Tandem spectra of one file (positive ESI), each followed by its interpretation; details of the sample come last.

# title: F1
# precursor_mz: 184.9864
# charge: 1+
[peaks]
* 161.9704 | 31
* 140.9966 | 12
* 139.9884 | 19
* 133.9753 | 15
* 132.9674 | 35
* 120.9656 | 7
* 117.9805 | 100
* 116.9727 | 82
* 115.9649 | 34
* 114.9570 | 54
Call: Reads as inorganic or metal-containing ion. Retention time: 9.6 min.

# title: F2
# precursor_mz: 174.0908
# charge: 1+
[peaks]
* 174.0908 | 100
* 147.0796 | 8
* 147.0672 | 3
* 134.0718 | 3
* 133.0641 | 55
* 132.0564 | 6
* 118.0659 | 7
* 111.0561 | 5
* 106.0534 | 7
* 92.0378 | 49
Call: Neutral losses: HCN to 147.0796. Small ions: 147.0672 C7H7N4+, 134.0718 C7H8N3+, 132.0564 C7H6N3+, 118.0659 C8H8N+. No formula scored well. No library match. Retention time: 9.6 min.

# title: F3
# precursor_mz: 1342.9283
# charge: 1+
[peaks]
* 663.4564 | 68
* 607.3929 | 47
* 551.3305 | 51
* 495.2675 | 100
* 439.2048 | 45
* 383.1423 | 23 "C22H24O4P+"
* 327.0782 | 6 "C11H21O7P2+"
Call: [2M+NH4]+ of C42H63O4P, probably Tris(2,4-di-tert-butylphenyl)phosphate, CC(C)(C)c1ccc(OP(=O)(Oc2ccc(C(C)(C)C)cc2C(C)(C)C)Oc2ccc(C(C)(C)C)cc2C(C)(C)C)c(C(C)(C)C)c1. Another ion of the same compound would help confirm this. Retention time: 9.7 min.

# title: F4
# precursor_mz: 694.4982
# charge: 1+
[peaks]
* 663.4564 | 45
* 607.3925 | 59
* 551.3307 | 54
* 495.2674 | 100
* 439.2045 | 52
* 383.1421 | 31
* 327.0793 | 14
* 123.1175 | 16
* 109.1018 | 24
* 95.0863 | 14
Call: Neutral losses: CH5N to 663.4564. Small ions: 123.1175 C9H15+, 109.1018 C8H13+, 95.0863 C7H11+. No formula scored well. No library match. Retention time: 9.7 min.

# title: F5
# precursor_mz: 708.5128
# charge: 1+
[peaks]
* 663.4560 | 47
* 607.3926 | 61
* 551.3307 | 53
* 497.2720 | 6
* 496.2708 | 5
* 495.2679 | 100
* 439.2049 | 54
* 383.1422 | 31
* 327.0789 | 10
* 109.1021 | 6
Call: Neutral losses: C2H7N to 663.4560. Small ions: 109.1021 C8H13+. Formula candidates: C46H66N3O3+, score 0.15. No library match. Retention time: 9.7 min.

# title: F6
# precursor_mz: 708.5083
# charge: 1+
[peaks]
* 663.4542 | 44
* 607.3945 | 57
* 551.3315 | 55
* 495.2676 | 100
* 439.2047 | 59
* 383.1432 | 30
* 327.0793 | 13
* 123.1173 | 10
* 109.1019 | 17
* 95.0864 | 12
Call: Small ions: 123.1173 C9H15+, 109.1019 C8H13+, 95.0864 C7H11+. No formula scored well. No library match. Retention time: 9.8 min.

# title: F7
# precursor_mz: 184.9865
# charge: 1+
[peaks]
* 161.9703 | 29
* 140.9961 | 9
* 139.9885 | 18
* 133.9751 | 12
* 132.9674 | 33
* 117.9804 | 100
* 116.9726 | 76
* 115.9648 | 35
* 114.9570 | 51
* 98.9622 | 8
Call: Reads as inorganic or metal-containing ion. Retention time: 9.8 min.

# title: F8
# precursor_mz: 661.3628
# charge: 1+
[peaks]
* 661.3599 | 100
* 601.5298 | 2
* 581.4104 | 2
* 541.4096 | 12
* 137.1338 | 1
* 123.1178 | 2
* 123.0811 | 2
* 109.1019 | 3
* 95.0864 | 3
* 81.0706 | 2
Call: Small ions: 137.1338 C10H17+, 123.1178 C9H15+, 123.0811 C8H11O+, 109.1019 C8H13+, 95.0864 C7H11+, 81.0706 C6H9+. No formula scored well. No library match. Retention time: 9.8 min.

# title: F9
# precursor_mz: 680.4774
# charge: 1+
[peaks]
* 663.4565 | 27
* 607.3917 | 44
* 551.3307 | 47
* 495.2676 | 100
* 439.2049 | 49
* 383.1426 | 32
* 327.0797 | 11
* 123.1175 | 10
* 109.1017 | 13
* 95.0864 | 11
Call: Small ions: 123.1175 C9H15+, 109.1017 C8H13+, 95.0864 C7H11+. No formula scored well. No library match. Retention time: 9.8 min.

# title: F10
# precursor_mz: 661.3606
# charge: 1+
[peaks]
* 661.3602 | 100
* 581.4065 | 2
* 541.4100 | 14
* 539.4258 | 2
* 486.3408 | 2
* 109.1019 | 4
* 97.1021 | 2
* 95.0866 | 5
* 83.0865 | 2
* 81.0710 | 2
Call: Small ions: 109.1019 C8H13+, 97.1021 C7H13+, 95.0866 C7H11+, 83.0865 C6H11+. No formula scored well. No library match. Retention time: 9.8 min.

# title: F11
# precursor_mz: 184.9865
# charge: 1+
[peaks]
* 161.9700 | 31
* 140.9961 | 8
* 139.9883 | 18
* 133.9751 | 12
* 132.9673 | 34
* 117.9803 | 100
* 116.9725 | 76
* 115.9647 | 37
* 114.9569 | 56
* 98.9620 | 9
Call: Reads as inorganic or metal-containing ion. Retention time: 9.9 min.

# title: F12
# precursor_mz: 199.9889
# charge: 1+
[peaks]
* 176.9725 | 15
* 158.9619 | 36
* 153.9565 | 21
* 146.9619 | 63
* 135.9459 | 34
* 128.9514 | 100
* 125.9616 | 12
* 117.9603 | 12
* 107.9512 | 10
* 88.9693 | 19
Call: Reads as inorganic or metal-containing ion. Retention time: 9.9 min.

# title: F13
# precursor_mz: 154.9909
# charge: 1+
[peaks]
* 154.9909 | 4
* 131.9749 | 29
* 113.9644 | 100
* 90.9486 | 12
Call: Reads as inorganic or metal-containing ion. Retention time: 9.9 min.

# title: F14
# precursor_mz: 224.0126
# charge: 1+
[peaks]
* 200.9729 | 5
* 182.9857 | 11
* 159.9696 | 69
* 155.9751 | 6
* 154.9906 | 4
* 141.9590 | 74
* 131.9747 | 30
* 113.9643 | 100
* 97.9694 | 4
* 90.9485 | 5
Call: Reads as inorganic or metal-containing ion. Retention time: 9.9 min.

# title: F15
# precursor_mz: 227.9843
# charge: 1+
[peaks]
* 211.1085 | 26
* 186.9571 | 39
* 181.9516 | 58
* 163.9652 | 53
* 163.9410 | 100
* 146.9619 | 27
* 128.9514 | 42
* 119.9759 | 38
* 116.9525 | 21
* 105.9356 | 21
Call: Reads as inorganic or metal-containing ion. Retention time: 10.0 min.

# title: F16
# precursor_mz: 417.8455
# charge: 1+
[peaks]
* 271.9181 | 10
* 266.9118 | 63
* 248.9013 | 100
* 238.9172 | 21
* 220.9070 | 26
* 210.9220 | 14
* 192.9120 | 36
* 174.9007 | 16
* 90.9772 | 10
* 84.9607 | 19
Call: Reads as inorganic or metal-containing ion. Retention time: 10.0 min.

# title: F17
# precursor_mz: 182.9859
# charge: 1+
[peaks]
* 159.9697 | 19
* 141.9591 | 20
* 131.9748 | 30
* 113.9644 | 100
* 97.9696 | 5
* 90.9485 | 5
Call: Reads as inorganic or metal-containing ion. Retention time: 10.0 min.

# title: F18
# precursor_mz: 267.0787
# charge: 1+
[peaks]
* 267.0785 | 100 "C10H16N2NaO3S+ precursor"
* 238.9165 | 3
* 220.9070 | 21
* 203.0800 | 51 "C9H12N2NaO2+"
* 202.8967 | 6
* 192.9120 | 5
* 176.0560 | 6 "C7H9N2NaO2+•"
* 123.0809 | 3 "C8H11O+"
* 113.9649 | 3 "C3NO2S+"
* 109.1017 | 2 "C8H13+"
Call: Tentative composition C10H16N2NaO3S+. Retention time: 10.0 min.
Candidates for C10H16N2O3S [M+Na]+, with the chance of each: Cyclo(L-Pro-OMet), C[S+]([O-])CCC1NC(=O)C2CCCN2C1=O 28% | none of these 72%

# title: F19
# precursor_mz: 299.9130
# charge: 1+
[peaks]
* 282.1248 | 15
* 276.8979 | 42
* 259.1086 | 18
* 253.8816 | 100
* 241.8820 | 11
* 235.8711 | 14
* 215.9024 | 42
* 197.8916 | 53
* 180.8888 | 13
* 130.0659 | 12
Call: Reads as inorganic or metal-containing ion. Retention time: 10.1 min.

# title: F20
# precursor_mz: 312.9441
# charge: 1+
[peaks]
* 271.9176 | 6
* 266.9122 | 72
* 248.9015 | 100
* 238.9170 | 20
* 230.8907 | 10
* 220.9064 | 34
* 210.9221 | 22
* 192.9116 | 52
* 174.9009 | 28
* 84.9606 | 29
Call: Reads as inorganic or metal-containing ion. Retention time: 10.1 min.

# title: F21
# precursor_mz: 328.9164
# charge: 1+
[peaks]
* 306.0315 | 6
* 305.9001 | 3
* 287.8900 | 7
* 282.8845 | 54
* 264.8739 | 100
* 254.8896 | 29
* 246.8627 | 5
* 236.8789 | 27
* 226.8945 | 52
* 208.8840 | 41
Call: Reads as inorganic or metal-containing ion. Retention time: 10.1 min.

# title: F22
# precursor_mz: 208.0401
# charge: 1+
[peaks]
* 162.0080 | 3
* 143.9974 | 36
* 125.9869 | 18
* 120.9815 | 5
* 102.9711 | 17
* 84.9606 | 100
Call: Reads as calcium adduct ion (CaC7H10N3O2+). Retention time: 10.1 min.

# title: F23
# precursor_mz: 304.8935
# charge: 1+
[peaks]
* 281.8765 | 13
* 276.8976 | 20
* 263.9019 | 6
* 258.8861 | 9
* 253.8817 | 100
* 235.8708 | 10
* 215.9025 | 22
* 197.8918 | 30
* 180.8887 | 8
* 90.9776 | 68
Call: Reads as inorganic or metal-containing ion. Retention time: 10.1 min.

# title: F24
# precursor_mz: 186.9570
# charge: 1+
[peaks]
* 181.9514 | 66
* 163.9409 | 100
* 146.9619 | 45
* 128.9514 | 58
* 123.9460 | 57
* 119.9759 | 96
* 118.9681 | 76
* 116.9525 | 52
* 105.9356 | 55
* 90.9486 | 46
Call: Reads as inorganic or metal-containing ion. Retention time: 10.1 min.

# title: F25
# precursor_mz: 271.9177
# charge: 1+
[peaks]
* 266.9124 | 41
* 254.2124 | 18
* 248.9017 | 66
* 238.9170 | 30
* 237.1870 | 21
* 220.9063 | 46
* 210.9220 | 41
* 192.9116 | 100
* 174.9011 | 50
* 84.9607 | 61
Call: Reads as inorganic or metal-containing ion. Retention time: 10.1 min.

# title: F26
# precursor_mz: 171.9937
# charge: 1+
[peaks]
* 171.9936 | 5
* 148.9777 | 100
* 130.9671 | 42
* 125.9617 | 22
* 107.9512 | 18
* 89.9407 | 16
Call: Reads as inorganic or metal-containing ion. Retention time: 10.1 min.

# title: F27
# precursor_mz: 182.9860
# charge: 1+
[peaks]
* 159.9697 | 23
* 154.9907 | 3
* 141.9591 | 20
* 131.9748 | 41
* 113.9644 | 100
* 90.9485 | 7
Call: Reads as inorganic or metal-containing ion. Retention time: 10.1 min.

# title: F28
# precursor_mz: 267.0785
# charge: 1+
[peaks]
* 267.0785 | 100 "C10H16N2NaO3S+ precursor"
* 220.9071 | 11
* 203.0801 | 46 "C9H12N2NaO2+"
* 202.8967 | 2
* 176.0564 | 3
* 123.0808 | 3 "C8H11O+"
* 110.8955 | 1
* 109.0652 | 1
* 90.9776 | 4
* 81.0709 | 2 "C6H9+"
Call: Tentatively Cyclo(L-Pro-OMet), C[S+]([O-])CCC1NC(=O)C2CCCN2C1=O or a related isomer (C10H16N2O3S, [M+Na]+). Likely class: Carboxylic acids and derivatives. Another ion of the same compound would help confirm this. Retention time: 10.1 min.

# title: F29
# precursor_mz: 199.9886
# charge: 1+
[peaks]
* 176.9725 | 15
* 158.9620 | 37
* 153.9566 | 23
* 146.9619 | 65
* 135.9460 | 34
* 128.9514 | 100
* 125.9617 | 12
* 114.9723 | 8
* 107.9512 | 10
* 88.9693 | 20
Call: Reads as inorganic or metal-containing ion. Retention time: 10.2 min.

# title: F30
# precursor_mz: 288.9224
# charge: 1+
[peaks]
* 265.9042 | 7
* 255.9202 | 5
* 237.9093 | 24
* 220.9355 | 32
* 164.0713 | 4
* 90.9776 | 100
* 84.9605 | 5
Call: Reads as inorganic or metal-containing ion. Retention time: 10.2 min.

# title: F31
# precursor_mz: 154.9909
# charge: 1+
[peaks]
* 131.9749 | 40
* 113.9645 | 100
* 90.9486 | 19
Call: Reads as inorganic or metal-containing ion. Retention time: 10.2 min.

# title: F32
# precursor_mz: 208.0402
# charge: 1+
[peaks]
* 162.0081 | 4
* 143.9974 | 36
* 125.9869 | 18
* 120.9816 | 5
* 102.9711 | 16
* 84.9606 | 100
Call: Reads as calcium adduct ion (CaC7H10N3O2+). Retention time: 10.2 min.

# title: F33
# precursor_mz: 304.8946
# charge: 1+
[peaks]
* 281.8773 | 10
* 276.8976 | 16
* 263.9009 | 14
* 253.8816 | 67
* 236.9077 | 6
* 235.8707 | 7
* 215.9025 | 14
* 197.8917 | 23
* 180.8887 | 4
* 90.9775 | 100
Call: Reads as inorganic or metal-containing ion. Retention time: 10.2 min.

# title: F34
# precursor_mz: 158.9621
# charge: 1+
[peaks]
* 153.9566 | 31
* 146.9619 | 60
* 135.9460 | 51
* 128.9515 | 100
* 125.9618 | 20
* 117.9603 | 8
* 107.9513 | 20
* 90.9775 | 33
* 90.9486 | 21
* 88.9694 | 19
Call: Reads as inorganic or metal-containing ion. Retention time: 10.2 min.

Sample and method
Organisms in the study include: Epicoccum, Bacillus
Acquired on: Q Exactive
Preparation in this study: Crude extracts of 1 L cultures grown for 1 week; analysed on a Q Exactive mass spectrometer.
Material: crude extract of culture
Time: 1 week
Project: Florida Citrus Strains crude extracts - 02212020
